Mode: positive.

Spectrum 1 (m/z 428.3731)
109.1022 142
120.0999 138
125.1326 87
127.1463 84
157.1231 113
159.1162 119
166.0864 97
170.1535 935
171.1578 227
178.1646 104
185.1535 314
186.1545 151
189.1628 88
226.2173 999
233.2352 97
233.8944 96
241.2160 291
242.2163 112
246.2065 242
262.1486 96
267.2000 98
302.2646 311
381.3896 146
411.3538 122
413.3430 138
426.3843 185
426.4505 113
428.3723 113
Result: Tentative composition C25H50NO4+. RT = 8.1 min

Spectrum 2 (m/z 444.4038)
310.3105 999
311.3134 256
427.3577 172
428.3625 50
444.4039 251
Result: Tentative composition C26H54NO4+. Confidence 0.57. RT = 7.8 min.
Peaks:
- 310.3105: C20H40NO+
- 444.4039: precursor

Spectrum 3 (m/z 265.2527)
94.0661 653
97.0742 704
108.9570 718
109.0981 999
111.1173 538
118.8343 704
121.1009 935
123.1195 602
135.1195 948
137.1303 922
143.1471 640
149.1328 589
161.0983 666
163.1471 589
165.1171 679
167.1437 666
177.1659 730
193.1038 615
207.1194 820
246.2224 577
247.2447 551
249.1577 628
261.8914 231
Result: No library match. No confident formula. By mass alone: 163.1471 C12H19+, 149.1328 C11H17+, 121.1009 C9H13+, 111.1173 C8H15+. RT = 7.9 min

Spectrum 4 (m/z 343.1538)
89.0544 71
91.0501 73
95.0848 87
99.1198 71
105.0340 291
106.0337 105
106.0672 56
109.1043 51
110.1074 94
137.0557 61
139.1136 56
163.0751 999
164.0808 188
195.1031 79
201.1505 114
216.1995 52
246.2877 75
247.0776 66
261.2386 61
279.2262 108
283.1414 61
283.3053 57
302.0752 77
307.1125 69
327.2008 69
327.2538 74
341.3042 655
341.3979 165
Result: [M+H]+ of C20H22O5; probably Di(propylene glycol) dibenzoate, CC(COCC(C)OC(=O)c1ccccc1)OC(=O)c1ccccc1 or a near isomer. RT = 7.9 min

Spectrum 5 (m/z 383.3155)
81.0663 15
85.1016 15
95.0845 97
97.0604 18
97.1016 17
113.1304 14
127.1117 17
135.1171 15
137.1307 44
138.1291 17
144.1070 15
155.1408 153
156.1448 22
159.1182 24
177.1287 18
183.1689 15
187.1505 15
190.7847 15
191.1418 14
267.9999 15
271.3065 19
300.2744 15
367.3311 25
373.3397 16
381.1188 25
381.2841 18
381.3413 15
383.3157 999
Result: Tentative composition C23H43O4+. RT = 8.1 min

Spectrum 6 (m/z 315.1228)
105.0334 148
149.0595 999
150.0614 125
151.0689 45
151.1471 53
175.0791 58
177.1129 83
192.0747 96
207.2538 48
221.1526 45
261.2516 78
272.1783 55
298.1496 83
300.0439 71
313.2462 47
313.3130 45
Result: Tentatively Diethylene glycol dibenzoate, O=C(OCCOCCOC(=O)c1ccccc1)c1ccccc1 (C18H18O5, [M+H]+). A better scan would help confirm this. Confidence 0.65. RT = 8.5 min.
Ranked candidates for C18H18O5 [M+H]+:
- Diethylene glycol dibenzoate, O=C(OCCOCCOC(=O)c1ccccc1)c1ccccc1, p=0.65
- something else, p=0.35
Peaks:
- 105.0334: C7H5O+
- 149.0595: C9H9O2+

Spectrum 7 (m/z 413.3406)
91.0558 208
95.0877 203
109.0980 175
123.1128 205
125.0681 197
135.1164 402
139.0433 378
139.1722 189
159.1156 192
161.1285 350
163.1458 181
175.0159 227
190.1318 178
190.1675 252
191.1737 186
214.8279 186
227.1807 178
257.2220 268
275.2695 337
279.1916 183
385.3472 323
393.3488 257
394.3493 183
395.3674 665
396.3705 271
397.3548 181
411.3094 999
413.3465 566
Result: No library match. No confident formula. By mass alone: 159.1156 C12H15+, 135.1164 C10H15+. RT = 8.1 min

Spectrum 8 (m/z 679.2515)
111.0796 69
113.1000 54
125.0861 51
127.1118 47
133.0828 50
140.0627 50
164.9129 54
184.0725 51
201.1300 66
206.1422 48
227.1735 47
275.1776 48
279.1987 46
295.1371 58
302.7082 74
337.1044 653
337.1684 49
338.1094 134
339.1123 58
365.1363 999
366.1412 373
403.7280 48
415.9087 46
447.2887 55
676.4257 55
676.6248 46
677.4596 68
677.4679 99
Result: Tentative composition C36H35N6O8+. Confidence 0.54. RT = 8.0 min.
Peaks:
- 111.0796: C7H11O+
- 127.1118: C8H15O+
- 227.1735: C12H23N2O2+
- 275.1776: C21H23+

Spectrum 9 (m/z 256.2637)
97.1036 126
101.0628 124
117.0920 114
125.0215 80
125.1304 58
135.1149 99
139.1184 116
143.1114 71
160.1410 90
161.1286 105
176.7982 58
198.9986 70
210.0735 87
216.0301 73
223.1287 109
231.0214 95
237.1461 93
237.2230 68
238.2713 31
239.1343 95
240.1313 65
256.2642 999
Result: Tentative composition C16H34NO+. A better scan would help confirm this. RT = 8.1 min

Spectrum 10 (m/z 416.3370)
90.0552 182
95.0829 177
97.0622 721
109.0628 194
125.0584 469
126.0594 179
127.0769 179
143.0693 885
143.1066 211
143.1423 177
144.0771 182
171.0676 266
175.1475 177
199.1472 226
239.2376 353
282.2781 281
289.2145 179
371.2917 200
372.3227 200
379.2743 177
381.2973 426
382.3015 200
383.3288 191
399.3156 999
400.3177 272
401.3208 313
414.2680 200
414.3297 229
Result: Tentative composition C23H46NO5+. A better scan would help confirm this. RT = 7.8 min

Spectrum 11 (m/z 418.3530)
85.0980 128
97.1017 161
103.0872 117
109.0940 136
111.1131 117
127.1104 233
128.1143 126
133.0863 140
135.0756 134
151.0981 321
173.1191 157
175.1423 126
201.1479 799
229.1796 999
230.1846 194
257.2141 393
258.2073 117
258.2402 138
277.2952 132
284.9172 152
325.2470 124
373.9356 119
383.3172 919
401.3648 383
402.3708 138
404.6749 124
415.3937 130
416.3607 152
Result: Tentative composition C23H48NO5+. RT = 8.2 min

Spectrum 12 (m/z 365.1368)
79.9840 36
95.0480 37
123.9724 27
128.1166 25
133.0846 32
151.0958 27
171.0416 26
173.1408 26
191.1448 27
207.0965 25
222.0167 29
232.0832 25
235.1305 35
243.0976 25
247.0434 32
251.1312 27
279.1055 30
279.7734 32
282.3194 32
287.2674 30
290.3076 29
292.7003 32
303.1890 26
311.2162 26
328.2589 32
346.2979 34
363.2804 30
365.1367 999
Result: Tentative composition C20H22NaO5+. A better scan would help confirm this. RT = 7.8 min

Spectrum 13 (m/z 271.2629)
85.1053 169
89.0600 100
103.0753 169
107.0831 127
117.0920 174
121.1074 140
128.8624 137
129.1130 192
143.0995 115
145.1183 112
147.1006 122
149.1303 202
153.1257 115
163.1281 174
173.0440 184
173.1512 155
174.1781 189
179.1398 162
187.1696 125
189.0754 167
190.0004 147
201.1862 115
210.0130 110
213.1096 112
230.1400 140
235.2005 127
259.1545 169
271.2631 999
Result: Tentative composition C17H35O2+. A better scan would help confirm this. Much of the strong signal is not assigned to this ion. RT = 8.0 min

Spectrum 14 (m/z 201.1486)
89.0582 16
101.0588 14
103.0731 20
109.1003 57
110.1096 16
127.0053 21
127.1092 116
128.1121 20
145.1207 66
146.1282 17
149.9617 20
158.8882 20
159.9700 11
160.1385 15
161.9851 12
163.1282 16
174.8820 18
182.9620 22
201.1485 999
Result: Tentative composition C11H21O3+. Possibly formed in the source. RT = 7.7 min

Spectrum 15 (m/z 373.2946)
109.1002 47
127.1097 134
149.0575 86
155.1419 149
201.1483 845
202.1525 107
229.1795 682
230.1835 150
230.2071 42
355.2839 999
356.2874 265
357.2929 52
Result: Tentative composition C21H41O5+. RT = 7.6 min.
Peaks:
- 109.1002: C8H13+
- 155.1419: C10H19O+
- 201.1483: C11H21O3+
- 229.1795: C13H25O3+
- 355.2839: C21H39O4+

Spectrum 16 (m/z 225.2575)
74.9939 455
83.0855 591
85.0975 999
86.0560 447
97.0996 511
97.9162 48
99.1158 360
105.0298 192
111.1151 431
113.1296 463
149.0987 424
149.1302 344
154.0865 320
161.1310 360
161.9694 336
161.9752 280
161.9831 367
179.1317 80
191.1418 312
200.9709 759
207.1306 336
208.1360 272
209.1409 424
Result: Tentative composition C16H33+. Much of the strong signal is not assigned to this ion. RT = 8.1 min

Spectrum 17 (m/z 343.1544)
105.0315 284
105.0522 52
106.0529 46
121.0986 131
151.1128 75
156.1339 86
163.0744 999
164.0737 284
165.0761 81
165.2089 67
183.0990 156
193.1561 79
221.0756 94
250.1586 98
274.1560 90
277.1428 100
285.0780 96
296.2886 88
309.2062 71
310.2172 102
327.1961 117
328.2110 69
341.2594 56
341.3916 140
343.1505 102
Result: [M+H]+ of C20H22O5; probably Di(propylene glycol) dibenzoate, CC(COCC(C)OC(=O)c1ccccc1)OC(=O)c1ccccc1 or a near isomer. Much of the strong signal is not assigned to this ion. RT = 8.6 min

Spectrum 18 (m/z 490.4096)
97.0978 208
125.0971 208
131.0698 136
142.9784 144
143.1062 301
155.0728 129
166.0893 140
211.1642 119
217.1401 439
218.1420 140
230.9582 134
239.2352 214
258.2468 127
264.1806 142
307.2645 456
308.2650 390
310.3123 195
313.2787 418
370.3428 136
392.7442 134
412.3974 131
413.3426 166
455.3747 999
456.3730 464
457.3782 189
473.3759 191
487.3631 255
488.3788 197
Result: Tentative composition C27H56NO6+. A better scan would help confirm this. Much of the strong signal is not assigned to this ion. RT = 8.0 min

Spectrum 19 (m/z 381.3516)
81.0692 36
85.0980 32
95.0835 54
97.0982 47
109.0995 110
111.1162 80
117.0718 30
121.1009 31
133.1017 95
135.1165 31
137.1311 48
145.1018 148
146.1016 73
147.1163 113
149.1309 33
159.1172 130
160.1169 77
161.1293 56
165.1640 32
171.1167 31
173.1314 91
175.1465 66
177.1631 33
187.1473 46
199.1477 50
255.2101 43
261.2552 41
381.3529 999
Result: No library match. No confident formula. By mass alone: 173.1314 C13H17+, 171.1167 C13H15+, 165.1640 C12H21+, 147.1163 C11H15+, 137.1311 C10H17+, 135.1165 C10H15+, 121.1009 C9H13+, 111.1162 C8H15+, 81.0692 C6H9+. RT = 8.3 min

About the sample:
Sample origin: Homo sapiens
Mass spectrometer: maXis
Preparation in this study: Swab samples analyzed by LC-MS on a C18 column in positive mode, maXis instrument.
Method: C18 column, positive mode, maXis
Material: skin swab, navel
Data set: Surferbiome London
